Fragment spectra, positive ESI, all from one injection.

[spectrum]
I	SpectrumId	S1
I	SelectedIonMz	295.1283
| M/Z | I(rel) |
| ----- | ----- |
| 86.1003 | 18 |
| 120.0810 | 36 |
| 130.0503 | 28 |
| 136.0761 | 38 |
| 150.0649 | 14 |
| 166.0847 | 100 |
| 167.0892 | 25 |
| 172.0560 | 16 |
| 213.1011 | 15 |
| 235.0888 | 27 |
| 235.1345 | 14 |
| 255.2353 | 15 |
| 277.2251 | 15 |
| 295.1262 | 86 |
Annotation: C14H19N2O5+; most likely C14H18N2O5 as [M+H]+. No structure assigned. RT 2.2 min.

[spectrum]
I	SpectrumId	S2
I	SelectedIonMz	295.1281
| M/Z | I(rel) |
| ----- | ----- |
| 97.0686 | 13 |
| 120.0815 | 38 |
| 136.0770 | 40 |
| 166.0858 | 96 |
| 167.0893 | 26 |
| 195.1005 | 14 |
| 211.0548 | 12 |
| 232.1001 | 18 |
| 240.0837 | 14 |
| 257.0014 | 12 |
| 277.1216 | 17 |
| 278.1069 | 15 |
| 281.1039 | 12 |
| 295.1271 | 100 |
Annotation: Tentatively Glutamylphenylalanine, NC(CCC(=O)NC(Cc1ccccc1)C(=O)O)C(=O)O (C14H18N2O5, [M+H]+). RT 2.2 min.

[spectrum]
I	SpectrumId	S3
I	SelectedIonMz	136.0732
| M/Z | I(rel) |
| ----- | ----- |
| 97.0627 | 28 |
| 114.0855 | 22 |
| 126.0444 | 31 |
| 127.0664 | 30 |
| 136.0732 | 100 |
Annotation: Tentative composition C6H11NNaO+. This ion alone may not settle the call. RT 2.2 min.

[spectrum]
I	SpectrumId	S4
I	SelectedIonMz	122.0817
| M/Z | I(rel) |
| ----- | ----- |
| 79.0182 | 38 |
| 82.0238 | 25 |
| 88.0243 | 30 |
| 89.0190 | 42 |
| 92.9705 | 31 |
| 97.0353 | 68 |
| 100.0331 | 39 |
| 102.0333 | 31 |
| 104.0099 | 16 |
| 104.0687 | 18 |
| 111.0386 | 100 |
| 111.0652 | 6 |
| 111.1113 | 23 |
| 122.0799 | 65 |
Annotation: Tentative composition C4H12NO3+. This scan alone may not settle the call. Some main peaks are unassigned, so the spectrum may be mixed. RT 2.2 min.

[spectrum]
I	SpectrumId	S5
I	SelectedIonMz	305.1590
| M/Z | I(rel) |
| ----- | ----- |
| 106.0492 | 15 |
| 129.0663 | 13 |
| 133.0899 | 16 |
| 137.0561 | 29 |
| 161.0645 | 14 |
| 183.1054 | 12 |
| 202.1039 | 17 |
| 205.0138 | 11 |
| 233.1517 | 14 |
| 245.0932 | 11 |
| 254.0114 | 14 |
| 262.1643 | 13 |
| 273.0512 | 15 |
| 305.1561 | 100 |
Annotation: Small ions: 106.0492 C3H8NO3+. Formula: undetermined. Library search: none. RT 2.2 min.

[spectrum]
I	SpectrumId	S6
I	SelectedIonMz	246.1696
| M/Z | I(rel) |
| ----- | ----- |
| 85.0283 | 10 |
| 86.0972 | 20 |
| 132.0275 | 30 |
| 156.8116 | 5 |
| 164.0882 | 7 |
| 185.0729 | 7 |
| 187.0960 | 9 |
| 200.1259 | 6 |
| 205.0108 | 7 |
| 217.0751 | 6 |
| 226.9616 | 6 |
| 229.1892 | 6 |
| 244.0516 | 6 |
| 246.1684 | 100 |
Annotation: Tentative composition C12H24NO4+. RT 2.2 min.

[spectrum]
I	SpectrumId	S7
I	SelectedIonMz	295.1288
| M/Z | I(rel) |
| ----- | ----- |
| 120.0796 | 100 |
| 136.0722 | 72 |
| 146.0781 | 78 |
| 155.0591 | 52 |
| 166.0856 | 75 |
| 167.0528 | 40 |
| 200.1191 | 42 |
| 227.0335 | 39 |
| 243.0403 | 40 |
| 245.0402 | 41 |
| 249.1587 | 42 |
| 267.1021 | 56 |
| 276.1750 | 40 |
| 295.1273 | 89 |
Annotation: The ion is C14H19N2O5+. This scan alone may not settle the call. RT 2.2 min.

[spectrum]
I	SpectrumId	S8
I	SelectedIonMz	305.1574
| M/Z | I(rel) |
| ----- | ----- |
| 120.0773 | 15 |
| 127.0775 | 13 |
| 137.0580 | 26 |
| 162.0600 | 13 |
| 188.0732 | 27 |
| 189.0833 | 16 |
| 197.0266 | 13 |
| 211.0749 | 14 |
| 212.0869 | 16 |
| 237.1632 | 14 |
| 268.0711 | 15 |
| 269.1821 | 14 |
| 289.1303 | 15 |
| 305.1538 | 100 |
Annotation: Tentative composition C12H26NaO7+. This ion alone may not settle the call. Some main peaks are unassigned, so the spectrum may be mixed. RT 2.2 min.

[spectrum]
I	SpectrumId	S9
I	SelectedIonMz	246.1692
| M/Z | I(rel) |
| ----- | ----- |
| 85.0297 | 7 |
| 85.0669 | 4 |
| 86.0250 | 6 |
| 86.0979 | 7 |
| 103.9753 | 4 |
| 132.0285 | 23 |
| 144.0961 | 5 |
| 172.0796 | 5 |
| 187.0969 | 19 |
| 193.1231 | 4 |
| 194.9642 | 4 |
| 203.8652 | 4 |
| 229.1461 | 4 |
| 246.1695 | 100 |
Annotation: Tentative composition C12H24NO4+. RT 2.2 min.

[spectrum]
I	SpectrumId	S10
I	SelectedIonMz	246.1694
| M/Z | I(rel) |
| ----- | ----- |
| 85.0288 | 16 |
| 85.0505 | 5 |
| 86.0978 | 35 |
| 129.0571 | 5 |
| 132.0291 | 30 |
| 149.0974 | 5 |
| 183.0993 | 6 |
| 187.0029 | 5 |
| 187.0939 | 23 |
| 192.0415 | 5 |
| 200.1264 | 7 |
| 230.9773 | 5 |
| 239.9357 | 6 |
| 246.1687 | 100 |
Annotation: Tentative composition C12H24NO4+. This scan alone may not settle the call. RT 2.3 min.

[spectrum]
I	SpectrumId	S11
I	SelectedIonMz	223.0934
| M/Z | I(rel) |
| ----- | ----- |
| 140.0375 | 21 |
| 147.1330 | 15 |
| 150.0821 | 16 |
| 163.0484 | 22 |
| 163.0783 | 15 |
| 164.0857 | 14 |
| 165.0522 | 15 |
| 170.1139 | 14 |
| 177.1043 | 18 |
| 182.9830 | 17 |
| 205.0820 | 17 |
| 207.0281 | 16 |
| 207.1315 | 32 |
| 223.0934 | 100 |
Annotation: Tentative composition C10H16NaO4+. This ion alone may not settle the call. Some main peaks are unassigned, so the spectrum may be mixed. RT 2.3 min.

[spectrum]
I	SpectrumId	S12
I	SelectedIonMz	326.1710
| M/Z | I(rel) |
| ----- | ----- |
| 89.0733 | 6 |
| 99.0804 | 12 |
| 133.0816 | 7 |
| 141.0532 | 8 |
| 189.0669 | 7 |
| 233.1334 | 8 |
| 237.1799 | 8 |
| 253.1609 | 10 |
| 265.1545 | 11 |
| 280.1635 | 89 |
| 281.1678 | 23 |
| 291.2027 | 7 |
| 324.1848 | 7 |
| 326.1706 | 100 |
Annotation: Candidate ion formulas, none certain: C15H24N3O5+, score 0.26. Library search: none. RT 2.3 min.

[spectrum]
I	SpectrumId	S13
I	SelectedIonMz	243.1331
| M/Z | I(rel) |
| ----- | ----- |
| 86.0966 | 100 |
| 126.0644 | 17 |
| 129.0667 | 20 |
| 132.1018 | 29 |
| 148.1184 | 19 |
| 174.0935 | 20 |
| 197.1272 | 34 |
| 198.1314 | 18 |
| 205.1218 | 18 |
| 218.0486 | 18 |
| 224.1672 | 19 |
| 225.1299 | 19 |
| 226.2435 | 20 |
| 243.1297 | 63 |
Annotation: Precursor loses CH2O2 to 197.1272. Small ions: 86.0966 C5H12N+. Formula: undetermined. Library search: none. RT 2.3 min.

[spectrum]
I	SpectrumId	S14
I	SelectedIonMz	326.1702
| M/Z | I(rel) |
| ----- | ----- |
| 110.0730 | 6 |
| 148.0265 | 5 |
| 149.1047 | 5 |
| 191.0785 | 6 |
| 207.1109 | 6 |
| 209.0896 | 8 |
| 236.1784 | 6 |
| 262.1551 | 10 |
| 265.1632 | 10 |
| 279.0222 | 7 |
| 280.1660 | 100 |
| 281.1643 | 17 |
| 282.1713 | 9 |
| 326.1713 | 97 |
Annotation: Precursor loses CH2O2 to 280.1660, CH2O2 + H2O to 262.1551. Candidate ion formulas, none certain: C15H24N3O5+, score 0.74. The first would be C15H23N3O5 as [M+H]+. Assuming C15H24N3O5+: fragments: 280.1660 C14H22N3O3+, 262.1551 C14H20N3O2+, 207.1109 C11H15N2O2+. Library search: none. RT 2.3 min.

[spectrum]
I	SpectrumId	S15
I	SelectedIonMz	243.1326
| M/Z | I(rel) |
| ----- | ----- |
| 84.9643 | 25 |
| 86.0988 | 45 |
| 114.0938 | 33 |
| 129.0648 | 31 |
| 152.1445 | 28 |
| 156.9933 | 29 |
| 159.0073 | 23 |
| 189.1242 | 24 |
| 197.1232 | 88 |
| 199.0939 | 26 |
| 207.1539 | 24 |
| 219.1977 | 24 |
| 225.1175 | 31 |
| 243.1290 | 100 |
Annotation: Formula: undetermined. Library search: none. RT 2.3 min.

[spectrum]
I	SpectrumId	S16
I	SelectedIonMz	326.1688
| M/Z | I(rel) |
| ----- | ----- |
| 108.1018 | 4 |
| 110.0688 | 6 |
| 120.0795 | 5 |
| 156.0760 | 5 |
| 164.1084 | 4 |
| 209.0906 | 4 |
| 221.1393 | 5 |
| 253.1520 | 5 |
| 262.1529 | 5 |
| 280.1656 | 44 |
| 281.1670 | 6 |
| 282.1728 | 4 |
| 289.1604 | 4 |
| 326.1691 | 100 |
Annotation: Precursor loses CH2O2 + H2O to 262.1529. Candidate ion formulas, none certain: C15H24N3O5+, score 0.31. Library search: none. RT 2.3 min.

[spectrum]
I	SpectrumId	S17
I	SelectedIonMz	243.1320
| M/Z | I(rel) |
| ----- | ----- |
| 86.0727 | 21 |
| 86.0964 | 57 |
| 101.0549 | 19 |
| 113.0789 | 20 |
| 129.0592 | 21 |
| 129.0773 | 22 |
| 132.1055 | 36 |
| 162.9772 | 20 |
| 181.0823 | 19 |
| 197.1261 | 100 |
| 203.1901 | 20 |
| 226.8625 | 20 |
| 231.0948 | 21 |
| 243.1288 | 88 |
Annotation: Precursor loses CH2O2 to 197.1261. Small ions: 86.0964 C5H12N+. Formula: undetermined. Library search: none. RT 2.3 min.

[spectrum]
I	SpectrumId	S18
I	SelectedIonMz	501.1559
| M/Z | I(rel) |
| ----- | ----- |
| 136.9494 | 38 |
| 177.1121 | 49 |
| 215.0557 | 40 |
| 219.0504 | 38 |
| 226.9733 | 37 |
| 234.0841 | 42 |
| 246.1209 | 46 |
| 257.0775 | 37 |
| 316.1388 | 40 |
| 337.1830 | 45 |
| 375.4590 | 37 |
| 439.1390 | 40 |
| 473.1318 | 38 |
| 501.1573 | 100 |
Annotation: Tentative composition C20H30NaO13+. This ion alone may not settle the call. RT 2.3 min.

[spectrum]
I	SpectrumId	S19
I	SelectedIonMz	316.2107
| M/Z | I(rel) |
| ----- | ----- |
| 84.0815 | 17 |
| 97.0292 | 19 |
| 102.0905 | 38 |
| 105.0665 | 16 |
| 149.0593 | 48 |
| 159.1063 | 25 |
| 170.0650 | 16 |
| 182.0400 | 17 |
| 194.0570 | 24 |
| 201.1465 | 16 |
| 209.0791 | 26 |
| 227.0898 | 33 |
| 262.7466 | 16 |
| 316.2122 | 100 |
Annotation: Tentative composition C16H30NO5+. Some main peaks are unassigned, so the spectrum may be mixed. RT 2.4 min.

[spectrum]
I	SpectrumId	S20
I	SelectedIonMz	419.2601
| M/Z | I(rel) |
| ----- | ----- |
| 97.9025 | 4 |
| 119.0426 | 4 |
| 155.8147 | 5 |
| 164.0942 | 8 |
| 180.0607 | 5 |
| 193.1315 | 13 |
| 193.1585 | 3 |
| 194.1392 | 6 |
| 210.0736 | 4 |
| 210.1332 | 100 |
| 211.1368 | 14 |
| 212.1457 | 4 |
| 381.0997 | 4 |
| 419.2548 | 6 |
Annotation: Possibly a dimer of the ion at 210.1332. Formula: undetermined. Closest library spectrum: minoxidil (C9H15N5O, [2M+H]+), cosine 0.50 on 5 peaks; too weak to name it. RT 2.4 min.

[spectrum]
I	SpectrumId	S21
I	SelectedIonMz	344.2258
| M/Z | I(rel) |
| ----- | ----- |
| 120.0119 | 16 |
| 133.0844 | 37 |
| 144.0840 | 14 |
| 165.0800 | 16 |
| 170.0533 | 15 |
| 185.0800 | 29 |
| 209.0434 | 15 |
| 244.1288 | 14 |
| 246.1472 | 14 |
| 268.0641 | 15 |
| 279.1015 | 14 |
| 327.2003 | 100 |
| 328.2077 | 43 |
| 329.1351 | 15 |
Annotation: Tentative composition C14H34NO8+. This scan alone may not settle the call. Some main peaks are unassigned, so the spectrum may be mixed. RT 2.4 min.

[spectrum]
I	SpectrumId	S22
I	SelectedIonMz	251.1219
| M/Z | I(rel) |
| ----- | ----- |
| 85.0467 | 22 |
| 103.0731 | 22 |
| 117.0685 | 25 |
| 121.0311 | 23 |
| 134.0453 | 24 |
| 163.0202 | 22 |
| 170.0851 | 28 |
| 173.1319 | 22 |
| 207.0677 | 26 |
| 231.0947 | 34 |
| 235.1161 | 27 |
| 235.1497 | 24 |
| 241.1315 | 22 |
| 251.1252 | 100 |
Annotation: Small ions: 173.1319 C13H17+. Formula: undetermined. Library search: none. RT 2.4 min.

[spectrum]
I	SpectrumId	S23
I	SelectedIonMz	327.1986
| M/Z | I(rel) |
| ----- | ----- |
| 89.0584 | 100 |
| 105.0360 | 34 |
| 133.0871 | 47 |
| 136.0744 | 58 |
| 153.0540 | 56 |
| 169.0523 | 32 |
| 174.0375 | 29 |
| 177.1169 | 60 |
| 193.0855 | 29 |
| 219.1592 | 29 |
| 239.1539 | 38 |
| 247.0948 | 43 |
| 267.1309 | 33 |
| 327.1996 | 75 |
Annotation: Tentative composition C14H31O8+. This scan alone may not settle the call. Some main peaks are unassigned, so the spectrum may be mixed. RT 2.4 min.

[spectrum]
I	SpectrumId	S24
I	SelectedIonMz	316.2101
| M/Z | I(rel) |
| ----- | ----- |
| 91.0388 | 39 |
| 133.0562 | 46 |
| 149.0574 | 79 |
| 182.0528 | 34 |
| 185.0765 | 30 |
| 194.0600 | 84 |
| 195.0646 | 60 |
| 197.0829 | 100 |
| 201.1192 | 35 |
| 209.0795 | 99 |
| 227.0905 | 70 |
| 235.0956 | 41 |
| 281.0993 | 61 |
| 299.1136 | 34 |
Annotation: Small ions: 91.0388 C3H7O3+. Formula: undetermined. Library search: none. RT 2.4 min.

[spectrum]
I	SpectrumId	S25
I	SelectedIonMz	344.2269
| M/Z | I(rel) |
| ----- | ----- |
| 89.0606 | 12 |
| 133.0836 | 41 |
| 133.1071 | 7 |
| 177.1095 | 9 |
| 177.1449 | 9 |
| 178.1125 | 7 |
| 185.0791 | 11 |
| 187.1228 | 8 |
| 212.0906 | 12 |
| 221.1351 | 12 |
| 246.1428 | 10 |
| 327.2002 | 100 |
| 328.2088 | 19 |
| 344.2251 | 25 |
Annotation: Likely heptaethylene glycol, OCCOCCOCCOCCOCCOCCOCCO (C14H30O8, [M+NH4]+). Class: Organooxygen compounds. This scan alone may not settle the call. Estimated probability 0.90. RT 2.4 min.
Candidates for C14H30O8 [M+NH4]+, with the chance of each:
  heptaethylene glycol, OCCOCCOCCOCCOCCOCCOCCO (0.90)
  other (0.10)
Annotated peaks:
  89.0606: C4H9O2+ from *CCOCCO
  185.0791: C9H13O4+
  327.2002: C14H31O8+ loss of NH3
  344.2251: precursor

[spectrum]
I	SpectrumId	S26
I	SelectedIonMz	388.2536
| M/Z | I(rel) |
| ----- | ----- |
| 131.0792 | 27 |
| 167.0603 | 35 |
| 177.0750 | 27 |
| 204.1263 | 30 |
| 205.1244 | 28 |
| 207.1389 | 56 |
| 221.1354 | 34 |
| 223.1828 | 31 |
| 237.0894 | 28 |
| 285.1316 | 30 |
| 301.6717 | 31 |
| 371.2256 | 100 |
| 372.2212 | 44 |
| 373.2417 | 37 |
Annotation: The ion is C16H38NO9+. This scan alone may not settle the call. Some main peaks are unassigned, so the spectrum may be mixed. RT 2.5 min.

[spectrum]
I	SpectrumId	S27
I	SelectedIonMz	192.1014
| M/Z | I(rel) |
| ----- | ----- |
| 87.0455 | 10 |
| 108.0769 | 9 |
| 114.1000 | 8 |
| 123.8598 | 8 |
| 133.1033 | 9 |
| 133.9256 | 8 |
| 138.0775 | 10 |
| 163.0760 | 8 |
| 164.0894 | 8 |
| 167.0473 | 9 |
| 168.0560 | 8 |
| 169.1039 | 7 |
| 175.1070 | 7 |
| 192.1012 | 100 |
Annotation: Tentative composition C11H14NO2+. RT 2.5 min.

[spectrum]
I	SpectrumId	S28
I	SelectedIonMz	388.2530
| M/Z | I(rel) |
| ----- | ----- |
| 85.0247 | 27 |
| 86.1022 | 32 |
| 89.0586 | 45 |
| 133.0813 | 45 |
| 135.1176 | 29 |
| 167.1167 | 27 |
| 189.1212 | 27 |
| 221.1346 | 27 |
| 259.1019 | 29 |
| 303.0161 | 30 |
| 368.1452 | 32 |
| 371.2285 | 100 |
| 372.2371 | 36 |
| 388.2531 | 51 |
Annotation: The ion is C16H38NO9+. This scan alone may not settle the call. Some main peaks are unassigned, so the spectrum may be mixed. RT 2.5 min.

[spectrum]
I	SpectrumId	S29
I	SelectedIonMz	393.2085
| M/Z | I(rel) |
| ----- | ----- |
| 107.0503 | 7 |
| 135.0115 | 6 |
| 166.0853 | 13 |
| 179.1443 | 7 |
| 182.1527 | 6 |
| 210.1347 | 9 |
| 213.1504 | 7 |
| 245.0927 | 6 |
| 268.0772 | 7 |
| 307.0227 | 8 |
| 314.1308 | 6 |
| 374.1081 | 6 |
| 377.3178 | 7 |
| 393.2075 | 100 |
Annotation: Tentative composition C16H34NaO9+. This ion alone may not settle the call. RT 2.5 min.

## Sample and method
Species: Homo sapiens
Instrument: maXis
Method: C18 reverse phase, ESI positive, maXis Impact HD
Extract: ethanol-water (1:1)
Material: skin swab, ring finger
Clinical group: healthy
Dataset: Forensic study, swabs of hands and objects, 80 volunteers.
Keywords: Forensic, Objects, Human habitat, Hands, Skin, Swab
